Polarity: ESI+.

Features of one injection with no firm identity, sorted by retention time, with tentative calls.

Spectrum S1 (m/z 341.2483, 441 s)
# above 20% of base peak
341.2469 [C23H33O2+ (precursor)]	309.2204	283.2635	199.1485 [C15H19+]	186.2220	185.1330 [C14H17+]	173.1327 [C13H17+]	171.1174 [C13H15+]	159.1172 [C12H15+]	157.1015 [C12H13+]	145.1012 [C11H13+]	143.0858 [C11H11+]	133.1012 [C10H13+]	131.0859 [C10H11+]	129.0701 [C10H9+]	119.0858 [C9H11+]	117.0702 [C9H9+]	107.0856 [C8H11+]	105.0703 [C8H9+]	93.0702 [C7H9+]	91.0544 [C7H7+]	81.0702 [C6H9+]
# 5-20%
213.1645 [C16H21+]	121.1016 [C9H13+]	109.1016 [C8H13+]	95.0858 [C7H11+]	79.0545 [C6H7+]	57.0705 [C4H9+]
ID: Ion formula C23H33O2+; adduct and structure open.

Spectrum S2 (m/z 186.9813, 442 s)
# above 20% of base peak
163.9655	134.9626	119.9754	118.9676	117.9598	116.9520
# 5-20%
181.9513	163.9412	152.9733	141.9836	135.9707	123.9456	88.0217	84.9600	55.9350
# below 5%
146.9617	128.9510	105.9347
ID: Likely inorganic or metal-containing ion.

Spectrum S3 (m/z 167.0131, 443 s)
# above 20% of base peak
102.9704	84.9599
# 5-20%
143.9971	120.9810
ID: Likely inorganic or metal-containing ion.

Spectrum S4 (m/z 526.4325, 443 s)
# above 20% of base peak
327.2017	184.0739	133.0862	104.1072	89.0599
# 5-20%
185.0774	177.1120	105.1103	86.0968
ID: Fragments with one fitting formula: 133.0862 C6H13O3+, 104.1072 C5H14NO+, 89.0599 C4H9O2+, 86.0968 C5H12N+.

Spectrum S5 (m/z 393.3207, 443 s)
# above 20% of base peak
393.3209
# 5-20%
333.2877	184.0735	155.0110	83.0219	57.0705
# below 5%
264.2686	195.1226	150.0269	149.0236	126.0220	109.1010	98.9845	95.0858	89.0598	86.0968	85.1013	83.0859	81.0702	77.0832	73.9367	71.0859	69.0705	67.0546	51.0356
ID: Fragments with one fitting formula: 109.1010 C8H13+, 95.0858 C7H11+, 89.0598 C4H9O2+, 86.0968 C5H12N+, 85.1013 C6H13+, 83.0859 C6H11+, 81.0702 C6H9+, 71.0859 C5H11+, 69.0705 C5H9+, 67.0546 C5H7+, 57.0705 C4H9+.

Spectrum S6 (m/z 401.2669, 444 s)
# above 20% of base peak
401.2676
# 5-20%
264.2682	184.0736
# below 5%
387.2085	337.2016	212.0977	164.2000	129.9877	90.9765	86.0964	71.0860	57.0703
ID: Fragments with one fitting formula: 86.0964 C5H12N+, 71.0860 C5H11+, 57.0703 C4H9+.

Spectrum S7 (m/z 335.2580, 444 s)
# above 20% of base peak
335.2584 [C21H35O3+ (precursor)]	151.1121 [C10H15O+]
# 5-20%
303.2319 [C20H31O2+ (CH4O lost)]	123.0805 [C8H11O+]	95.0857 [C7H11+]	90.9767	81.0701 [C6H9+]
# below 5%
152.1154
ID: Likely formula C21H34O3 ([M+H]+, ion C21H35O3+).
Structure candidates for C21H34O3 [M+H]+, most likely first: CCCc1oc(C=CCCCCCCCCC(=O)OC)c(C)c1C (in silico) 16%; COC(=O)CC(C)CCC1(C)C2=C(CCC1C)C(C)(C)C(=O)CC2 3%; not listed 81%

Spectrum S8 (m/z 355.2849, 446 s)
# above 20% of base peak
337.2738 [C21H37O3+ (H2O lost)]	263.2369 [C18H31O+ (C3H8O3 lost)]	245.2267 [C18H29+]	175.1486 [C13H19+]	163.1487 [C12H19+]	161.1328 [C12H17+]	149.1327 [C11H17+]	147.1170 [C11H15+]	137.1326 [C10H17+]	135.1172 [C10H15+]	133.1013 [C10H13+]	123.1170 [C9H15+]	121.1014 [C9H13+]	109.1014 [C8H13+]	107.0858 [C8H11+]	97.1014 [C7H13+]	95.0857 [C7H11+]	93.0701 [C7H9+]	83.0858 [C6H11+]	81.0702 [C6H9+]	69.0703 [C5H9+]	67.0547 [C5H7+]
# 5-20%
355.2831 [C21H39O4+ (precursor)]	165.1641 [C12H21+]	151.1483 [C11H19+]	119.0858 [C9H11+]	79.0545 [C6H7+]	57.0705 [C4H9+]
ID: Likely formula C21H38O4 ([M+H]+, ion C21H39O4+).

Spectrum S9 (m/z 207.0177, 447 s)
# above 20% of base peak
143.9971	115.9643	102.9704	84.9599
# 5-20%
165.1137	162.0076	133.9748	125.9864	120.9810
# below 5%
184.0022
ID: Likely inorganic or metal-containing ion.

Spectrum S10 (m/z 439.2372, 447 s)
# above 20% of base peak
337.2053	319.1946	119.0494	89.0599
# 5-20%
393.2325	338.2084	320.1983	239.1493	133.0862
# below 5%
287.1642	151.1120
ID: Mass differences fit CH2O2 to 393.2325. Fragments with one fitting formula: 133.0862 C6H13O3+, 89.0599 C4H9O2+.

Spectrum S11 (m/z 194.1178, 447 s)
# above 20% of base peak
194.1179 [C11H16NO2+ (precursor)]	135.0443 [C8H7O2+ (C3H9N lost)]
# 5-20%
58.0657 [C3H8N+]
# below 5%
107.0492 [C7H7O+ (C4H9NO lost)]
ID: Tentatively (4-carboxyphenyl)methyl-trimethylazanium, C[N+](C)(C)Cc1ccc(C(=O)O)cc1 (C11H16NO2, [M]+).
Structure candidates for C11H16NO2 [M]+, most likely first: (4-carboxyphenyl)methyl-trimethylazanium, C[N+](C)(C)Cc1ccc(C(=O)O)cc1 58%; (3-carboxyphenyl)methyl-trimethylazanium, C[N+](C)(C)Cc1cccc(C(=O)O)c1 6%; not listed 36%

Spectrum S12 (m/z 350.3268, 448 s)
# above 20% of base peak
151.0968 [C6H15O4+]	89.0599
# 5-20%
133.0861	107.0703 [C4H11O3+]	71.0861 [C5H11+]
# below 5%
85.1015 [C6H13+]	57.0705 [C4H9+]
ID: [M+NH4]+ of C19H40O4; a weak lead is 2-[2-(2-tridecoxyethoxy)ethoxy]ethanol, CCCCCCCCCCCCCOCCOCCOCCO or something close to it. Class: Organooxygen compounds.
Structure candidates for C19H40O4 [M+NH4]+, most likely first: 2-[2-(2-tridecoxyethoxy)ethoxy]ethanol, CCCCCCCCCCCCCOCCOCCOCCO 50%; 2-[2-(2-tridecan-2-yloxyethoxy)ethoxy]ethanol, CCCCCCCCCCCC(C)OCCOCCOCCO 9%; not listed 41%

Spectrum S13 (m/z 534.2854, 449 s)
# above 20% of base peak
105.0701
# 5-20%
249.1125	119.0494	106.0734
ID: Candidate ion formulas, none certain: C32H40NO6+ (93% of fragment height). Under C32H40NO6+: fragments: 249.1125 C14H17O4+, 119.0494 C8H7O+, 105.0701 C8H9+.

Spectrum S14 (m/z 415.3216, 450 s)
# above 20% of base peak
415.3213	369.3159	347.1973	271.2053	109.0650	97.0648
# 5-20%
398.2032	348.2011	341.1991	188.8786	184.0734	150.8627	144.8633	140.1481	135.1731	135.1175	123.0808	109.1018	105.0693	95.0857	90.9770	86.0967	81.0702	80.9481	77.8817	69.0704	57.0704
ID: Mass differences fit CH2O2 to 369.3159. Fragments with one fitting formula: 135.1175 C10H15+, 123.0808 C8H11O+, 109.1018 C8H13+, 109.0650 C7H9O+, 95.0857 C7H11+, 86.0967 C5H12N+, 81.0702 C6H9+, 69.0704 C5H9+, 57.0704 C4H9+.

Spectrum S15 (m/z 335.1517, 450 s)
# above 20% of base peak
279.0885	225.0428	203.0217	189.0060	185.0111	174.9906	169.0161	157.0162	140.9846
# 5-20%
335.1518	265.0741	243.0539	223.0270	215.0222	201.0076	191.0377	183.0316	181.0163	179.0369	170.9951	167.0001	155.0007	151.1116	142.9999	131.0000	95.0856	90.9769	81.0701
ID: Probably not a sample metabolite as such: nickel adduct ion, NiC16H27N3O+.

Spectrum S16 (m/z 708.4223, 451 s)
# above 20% of base peak
525.3560	184.0737	86.0966 [C5H12N+]
# 5-20%
649.3458	186.0782	185.0771	146.9818 [C2H5NaO4P+]	125.0000
ID: Best ion formula, uncertain: C36H64NNaO9P+.

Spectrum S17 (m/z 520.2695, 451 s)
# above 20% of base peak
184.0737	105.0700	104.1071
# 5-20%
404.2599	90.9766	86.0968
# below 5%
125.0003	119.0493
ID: Fragments with one fitting formula: 105.0700 C8H9+, 104.1071 C5H14NO+, 86.0968 C5H12N+.

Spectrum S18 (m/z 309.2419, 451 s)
# above 20% of base peak
277.2162 [C18H29O2+ (CH4O lost)]	179.1435 [C12H19O+]	151.1122 [C10H15O+]	135.1170 [C10H15+]	121.1015 [C9H13+]	107.0856 [C8H11+]	99.0807 [C6H11O+]	95.0856 [C7H11+]	93.0700 [C7H9+]	81.0702 [C6H9+]	79.0546 [C6H7+]	71.0859 [C5H11+]
# 5-20%
278.2196	259.2062 [C18H27O+ (CH6O2 lost)]	163.1121 [C11H15O+]	161.1326 [C12H17+]	149.1329 [C11H17+]	133.1017 [C10H13+]	119.0859 [C9H11+]	109.1015 [C8H13+]	105.0702 [C8H9+]	91.0546 [C7H7+]	90.9768	83.0859 [C6H11+]	83.0496 [C5H7O+]	69.0703 [C5H9+]	67.0547 [C5H7+]
# below 5%
147.1169 [C11H15+]
ID: A weak lead: FA 18:3;O methyl ester, C19H32O3, [M+H]+.

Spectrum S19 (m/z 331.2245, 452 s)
# above 20% of base peak
331.2250 [C19H32NaO3+ (precursor)]	149.0597 [C9H9O2+]
# 5-20%
149.0238
# below 5%
261.1990	210.9919	182.8395	167.0343	91.0547 [C7H7+]	83.0620
ID: Best ion formula, uncertain: C19H32NaO3+.
Structure candidates for C19H32O3 [M+Na]+, most likely first: 2-[2-(4-nonylphenoxy)ethoxy]ethanol, CCCCCCCCCc1ccc(OCCOCCO)cc1 30%; 2-[2-[4-(7-methyloctyl)phenoxy]ethoxy]ethanol, CC(C)CCCCCCc1ccc(OCCOCCO)cc1 4%; not listed 66%
